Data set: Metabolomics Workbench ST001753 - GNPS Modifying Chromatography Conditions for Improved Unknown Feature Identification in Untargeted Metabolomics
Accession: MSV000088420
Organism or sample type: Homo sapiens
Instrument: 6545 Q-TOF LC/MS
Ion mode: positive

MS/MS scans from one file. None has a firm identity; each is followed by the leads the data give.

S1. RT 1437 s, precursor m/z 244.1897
230.0541:3 227.1153:10 199.0478:13 198.0534:7 190.0944:4 189.1379:4 185.0560:14 184.8582:16 175.1189:3 171.0419:9 168.8602:2 159.0901:5 156.0118:13 155.9033:7 153.8971:11 147.9815:12 143.0816:13 139.0832:10 133.0505:17 130.0861:36[C6H12NO2+] 120.0748:2 112.0986:10 109.0374:5 102.0922:42[C5H12NO+] 98.9857:3 84.0805:100[C5H10N+] 81.0311:5 79.0528:18 72.0802:14[C4H10N+] 70.0659:46[C4H8N+] 70.0285:10[C3H4NO+] 62.0592:3 60.0569:20 55.0195:18 43.0407:1 43.0182:28[C2H3O+]
Interpretation: Best ion formula, uncertain: C13H26NO3+.

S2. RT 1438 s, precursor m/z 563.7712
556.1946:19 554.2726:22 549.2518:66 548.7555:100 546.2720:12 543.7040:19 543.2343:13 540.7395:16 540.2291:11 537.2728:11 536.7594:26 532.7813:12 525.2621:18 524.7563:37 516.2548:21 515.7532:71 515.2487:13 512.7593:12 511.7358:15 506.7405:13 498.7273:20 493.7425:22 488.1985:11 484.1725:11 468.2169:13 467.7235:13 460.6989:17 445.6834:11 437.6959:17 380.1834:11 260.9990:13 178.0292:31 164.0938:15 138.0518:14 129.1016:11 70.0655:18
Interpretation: Neutral losses: HCN to 536.7594. Low-mass fragments fit 70.0655 C4H8N+.

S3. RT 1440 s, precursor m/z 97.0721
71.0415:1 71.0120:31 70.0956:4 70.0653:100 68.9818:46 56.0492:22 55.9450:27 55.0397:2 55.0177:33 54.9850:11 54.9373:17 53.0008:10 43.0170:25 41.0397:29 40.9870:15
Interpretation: Unassigned.

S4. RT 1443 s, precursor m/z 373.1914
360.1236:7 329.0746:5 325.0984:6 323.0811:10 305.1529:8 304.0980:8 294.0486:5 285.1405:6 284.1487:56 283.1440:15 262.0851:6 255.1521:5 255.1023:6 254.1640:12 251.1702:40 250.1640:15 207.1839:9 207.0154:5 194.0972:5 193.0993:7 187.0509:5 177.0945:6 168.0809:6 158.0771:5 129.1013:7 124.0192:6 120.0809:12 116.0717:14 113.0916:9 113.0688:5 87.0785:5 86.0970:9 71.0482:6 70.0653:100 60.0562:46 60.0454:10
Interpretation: Low-mass fragments fit 120.0809 C8H10N+, 116.0717 C5H10NO2+, 86.0970 C5H12N+, 70.0653 C4H8N+, 60.0454 C2H6NO+.

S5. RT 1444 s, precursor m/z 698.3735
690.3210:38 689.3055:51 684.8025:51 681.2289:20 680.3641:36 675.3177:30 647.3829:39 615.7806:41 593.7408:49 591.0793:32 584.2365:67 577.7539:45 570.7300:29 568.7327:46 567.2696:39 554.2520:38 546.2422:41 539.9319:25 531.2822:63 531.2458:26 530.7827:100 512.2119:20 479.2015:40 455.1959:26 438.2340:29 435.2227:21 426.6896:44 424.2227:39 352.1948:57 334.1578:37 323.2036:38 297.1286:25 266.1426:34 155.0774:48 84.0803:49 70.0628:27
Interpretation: Neutral losses: H2O to 680.3641. Low-mass fragments fit 84.0803 C5H10N+.

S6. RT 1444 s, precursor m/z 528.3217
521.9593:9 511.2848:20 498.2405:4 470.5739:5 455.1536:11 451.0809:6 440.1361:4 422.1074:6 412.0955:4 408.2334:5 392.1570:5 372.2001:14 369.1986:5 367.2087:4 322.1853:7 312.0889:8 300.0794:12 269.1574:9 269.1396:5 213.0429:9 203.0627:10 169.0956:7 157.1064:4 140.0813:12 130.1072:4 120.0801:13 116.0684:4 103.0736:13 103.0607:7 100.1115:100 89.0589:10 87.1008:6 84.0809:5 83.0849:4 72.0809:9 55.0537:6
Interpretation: Low-mass fragments fit 100.1115 C6H14N+, 89.0589 C4H9O2+, 84.0809 C5H10N+, 72.0809 C4H10N+, 55.0537 C4H7+.

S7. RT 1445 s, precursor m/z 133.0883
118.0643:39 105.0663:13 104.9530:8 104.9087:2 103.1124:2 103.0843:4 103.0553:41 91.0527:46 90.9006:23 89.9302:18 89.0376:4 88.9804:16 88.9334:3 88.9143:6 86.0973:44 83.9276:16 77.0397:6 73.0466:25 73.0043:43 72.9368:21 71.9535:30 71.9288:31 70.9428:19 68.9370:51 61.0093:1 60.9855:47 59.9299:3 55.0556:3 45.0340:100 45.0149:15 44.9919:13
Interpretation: Low-mass fragments fit 103.0553 C8H7+, 77.0397 C6H5+, 45.0340 C2H5O+.

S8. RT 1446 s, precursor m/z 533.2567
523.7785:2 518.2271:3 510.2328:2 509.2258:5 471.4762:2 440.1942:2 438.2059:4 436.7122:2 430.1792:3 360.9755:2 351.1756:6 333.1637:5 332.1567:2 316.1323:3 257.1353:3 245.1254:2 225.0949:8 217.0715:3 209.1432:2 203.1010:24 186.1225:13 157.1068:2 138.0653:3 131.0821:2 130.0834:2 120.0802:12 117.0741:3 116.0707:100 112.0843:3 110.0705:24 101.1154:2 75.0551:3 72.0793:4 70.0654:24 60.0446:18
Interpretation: Low-mass fragments fit 120.0802 C8H10N+, 116.0707 C5H10NO2+, 70.0654 C4H8N+, 60.0446 C2H6NO+.

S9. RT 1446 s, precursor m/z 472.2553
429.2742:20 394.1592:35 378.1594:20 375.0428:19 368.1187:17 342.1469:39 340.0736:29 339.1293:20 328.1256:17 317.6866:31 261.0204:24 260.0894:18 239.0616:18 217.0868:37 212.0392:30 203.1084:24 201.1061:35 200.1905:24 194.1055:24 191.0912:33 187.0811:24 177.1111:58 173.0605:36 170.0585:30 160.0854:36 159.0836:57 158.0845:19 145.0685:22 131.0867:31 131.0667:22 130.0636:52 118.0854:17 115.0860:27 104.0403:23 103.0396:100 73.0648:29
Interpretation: Low-mass fragments fit 118.0854 C5H12NO2+, 115.0860 C5H11N2O+, 103.0396 C4H7O3+.

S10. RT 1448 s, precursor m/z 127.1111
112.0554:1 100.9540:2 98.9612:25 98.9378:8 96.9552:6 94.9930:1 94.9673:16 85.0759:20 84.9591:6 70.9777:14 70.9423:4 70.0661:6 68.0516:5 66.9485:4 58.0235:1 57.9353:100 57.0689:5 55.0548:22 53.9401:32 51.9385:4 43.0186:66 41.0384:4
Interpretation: Low-mass fragments fit 85.0759 C4H9N2+, 70.0661 C4H8N+, 57.0689 C4H9+, 55.0548 C4H7+, 43.0186 C2H3O+.

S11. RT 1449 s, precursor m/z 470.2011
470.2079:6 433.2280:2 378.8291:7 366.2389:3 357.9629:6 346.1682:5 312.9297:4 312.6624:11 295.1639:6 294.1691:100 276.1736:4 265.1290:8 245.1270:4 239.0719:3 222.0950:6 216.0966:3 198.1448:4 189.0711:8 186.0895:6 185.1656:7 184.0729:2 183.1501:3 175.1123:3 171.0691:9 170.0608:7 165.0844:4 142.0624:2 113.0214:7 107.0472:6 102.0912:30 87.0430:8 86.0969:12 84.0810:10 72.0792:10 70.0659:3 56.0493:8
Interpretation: Neutral losses: C6H8O6 to 294.1691. Low-mass fragments fit 87.0430 C4H7O2+, 86.0969 C5H12N+, 84.0810 C5H10N+, 56.0493 C3H6N+.

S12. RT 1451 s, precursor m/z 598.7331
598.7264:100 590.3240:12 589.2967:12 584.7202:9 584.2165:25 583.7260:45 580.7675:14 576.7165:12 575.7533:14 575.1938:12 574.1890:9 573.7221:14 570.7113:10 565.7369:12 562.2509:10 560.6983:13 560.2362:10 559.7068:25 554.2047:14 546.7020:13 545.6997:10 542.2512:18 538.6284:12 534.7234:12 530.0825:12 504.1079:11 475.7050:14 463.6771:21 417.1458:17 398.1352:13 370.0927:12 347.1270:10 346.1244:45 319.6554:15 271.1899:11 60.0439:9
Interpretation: Low-mass fragments fit 60.0439 C2H6NO+.

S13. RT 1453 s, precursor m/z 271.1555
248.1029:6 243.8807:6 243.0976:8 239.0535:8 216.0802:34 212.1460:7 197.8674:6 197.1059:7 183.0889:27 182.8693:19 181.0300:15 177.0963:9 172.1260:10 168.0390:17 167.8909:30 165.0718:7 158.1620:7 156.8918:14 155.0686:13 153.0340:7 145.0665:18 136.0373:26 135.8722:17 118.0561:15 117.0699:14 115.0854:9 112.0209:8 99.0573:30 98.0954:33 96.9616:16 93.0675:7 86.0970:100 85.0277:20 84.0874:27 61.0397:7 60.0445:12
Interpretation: Low-mass fragments fit 115.0854 C5H11N2O+, 98.0954 C6H12N+, 86.0970 C5H12N+, 60.0445 C2H6NO+.

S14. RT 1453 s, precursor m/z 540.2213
540.2231:76[C25H30N7O7+ (precursor)] 532.2733:24 524.2281:15 522.2057:26[C25H28N7O6+ (loss of H2O)] 499.7467:19 476.2506:20 467.2502:12 453.1890:43[C22H25N6O5+ (loss of C3H5NO2)] 435.1779:47[C22H23N6O4+] 419.2356:16 403.1604:15[C19H23N4O6+] 386.1303:17[C17H18N6O5+•] 379.6773:13 368.1185:16[C14H18N5O7+] 365.1197:16[C14H17N6O6+] 364.0776:22[C16H10N7O4+] 363.1749:18 341.1741:13 324.1461:100 314.0758:13[C15H12N3O5+] 306.1328:18 306.1149:39[C8H16N7O6+] 301.1093:21 296.1466:34 278.1170:17[C18H16NO2+] 271.1716:13 242.1775:14[C16H22N2+•] 235.1142:12[C6H15N6O4+] 213.0819:16[C4H13N4O6+] 185.0900:30[C6H11N5O2+•] 175.1178:25[C6H15N4O2+] 156.0741:23 112.0859:29[C5H10N3+] 110.0696:100 86.0975:14[C5H12N+] 70.0661:33[C4H8N+]
Interpretation: Best ion formula, uncertain: C25H30N7O7+. Class: Polypeptides.

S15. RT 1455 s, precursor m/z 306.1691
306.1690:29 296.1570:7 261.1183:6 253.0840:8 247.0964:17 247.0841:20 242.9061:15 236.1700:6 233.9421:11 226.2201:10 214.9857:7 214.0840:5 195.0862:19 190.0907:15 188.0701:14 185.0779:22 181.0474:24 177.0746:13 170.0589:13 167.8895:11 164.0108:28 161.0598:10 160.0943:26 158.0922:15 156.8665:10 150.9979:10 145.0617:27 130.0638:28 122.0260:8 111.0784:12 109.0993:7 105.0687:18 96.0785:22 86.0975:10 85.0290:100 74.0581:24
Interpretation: Neutral losses: C3H9N to 247.0964. Low-mass fragments fit 86.0975 C5H12N+, 85.0290 C4H5O2+.
